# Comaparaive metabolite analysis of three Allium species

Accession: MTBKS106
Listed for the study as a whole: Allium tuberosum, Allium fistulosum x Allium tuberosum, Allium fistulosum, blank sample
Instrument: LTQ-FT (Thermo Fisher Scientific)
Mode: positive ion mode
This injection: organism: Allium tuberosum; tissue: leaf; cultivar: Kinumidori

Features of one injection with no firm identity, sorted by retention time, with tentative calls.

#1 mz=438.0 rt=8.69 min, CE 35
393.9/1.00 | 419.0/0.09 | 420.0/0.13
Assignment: Reads as inorganic or metal-containing ion.

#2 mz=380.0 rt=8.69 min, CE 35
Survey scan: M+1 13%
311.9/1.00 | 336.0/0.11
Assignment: Reads as inorganic or metal-containing ion. A better scan would help confirm this.

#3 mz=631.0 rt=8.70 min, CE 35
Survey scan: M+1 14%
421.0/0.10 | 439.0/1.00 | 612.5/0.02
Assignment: Reads as inorganic or metal-containing ion.

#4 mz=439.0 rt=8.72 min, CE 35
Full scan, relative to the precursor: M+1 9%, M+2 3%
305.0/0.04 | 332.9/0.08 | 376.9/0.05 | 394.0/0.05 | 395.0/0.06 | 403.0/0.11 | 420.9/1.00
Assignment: Reads as inorganic or metal-containing ion.

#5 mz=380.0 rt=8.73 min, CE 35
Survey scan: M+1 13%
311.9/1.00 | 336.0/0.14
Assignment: Reads as inorganic or metal-containing ion. A better scan would help confirm this.

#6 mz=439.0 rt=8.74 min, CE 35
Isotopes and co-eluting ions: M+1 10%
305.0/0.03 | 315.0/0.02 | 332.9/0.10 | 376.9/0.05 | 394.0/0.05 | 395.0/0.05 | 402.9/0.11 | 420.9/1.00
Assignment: Reads as inorganic or metal-containing ion. A better scan would help confirm this.

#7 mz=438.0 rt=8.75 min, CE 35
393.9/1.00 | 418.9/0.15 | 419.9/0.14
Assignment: Reads as inorganic or metal-containing ion. A better scan would help confirm this.

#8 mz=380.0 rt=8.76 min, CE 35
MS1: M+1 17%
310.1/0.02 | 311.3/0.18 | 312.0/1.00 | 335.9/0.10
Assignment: Reads as inorganic or metal-containing ion.

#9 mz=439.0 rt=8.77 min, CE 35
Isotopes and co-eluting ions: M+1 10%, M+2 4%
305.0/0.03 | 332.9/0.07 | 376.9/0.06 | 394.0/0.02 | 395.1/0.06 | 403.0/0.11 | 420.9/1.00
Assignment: Reads as inorganic or metal-containing ion.

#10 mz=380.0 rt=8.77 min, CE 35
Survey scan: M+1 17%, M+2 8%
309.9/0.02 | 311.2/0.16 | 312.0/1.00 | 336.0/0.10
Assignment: Reads as inorganic or metal-containing ion. A better scan would help confirm this.

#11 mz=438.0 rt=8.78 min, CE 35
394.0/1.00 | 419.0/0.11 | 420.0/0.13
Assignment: Reads as inorganic or metal-containing ion. A better scan would help confirm this.

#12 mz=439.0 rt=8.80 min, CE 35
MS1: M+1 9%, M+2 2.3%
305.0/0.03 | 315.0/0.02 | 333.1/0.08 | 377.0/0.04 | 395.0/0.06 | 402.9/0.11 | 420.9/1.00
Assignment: Reads as inorganic or metal-containing ion. A better scan would help confirm this.

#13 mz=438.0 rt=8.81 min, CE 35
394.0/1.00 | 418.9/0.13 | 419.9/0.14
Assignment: Reads as inorganic or metal-containing ion.

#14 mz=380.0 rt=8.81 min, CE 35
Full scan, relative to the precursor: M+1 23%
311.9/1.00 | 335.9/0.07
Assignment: Reads as inorganic or metal-containing ion. A better scan would help confirm this.

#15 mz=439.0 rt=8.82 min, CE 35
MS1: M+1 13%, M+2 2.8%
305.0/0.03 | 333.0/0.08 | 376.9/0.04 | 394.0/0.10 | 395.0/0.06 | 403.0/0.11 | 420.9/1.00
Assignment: Reads as inorganic or metal-containing ion. A better scan would help confirm this.
